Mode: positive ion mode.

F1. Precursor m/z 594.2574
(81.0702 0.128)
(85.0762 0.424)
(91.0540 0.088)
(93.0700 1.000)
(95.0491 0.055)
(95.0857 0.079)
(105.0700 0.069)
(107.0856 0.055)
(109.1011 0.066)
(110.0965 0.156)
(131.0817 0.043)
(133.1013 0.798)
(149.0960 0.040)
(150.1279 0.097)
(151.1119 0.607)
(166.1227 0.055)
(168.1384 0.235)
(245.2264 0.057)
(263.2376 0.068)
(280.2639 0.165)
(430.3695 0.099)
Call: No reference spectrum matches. Formula: undetermined. By mass alone: 151.1119 C10H15O+, 133.1013 C10H13+, 93.0700 C7H9+. Eluted at 11.8 min.

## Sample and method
Source given for the study: environmental samples
Instrument: Q Exactive
Study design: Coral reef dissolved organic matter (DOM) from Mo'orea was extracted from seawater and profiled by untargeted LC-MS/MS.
Material: seawater DOM (PPL extract)
Setting: coral reef, Mo'orea
Method: Q Exactive LC-MS/MS, PPL extract
Title: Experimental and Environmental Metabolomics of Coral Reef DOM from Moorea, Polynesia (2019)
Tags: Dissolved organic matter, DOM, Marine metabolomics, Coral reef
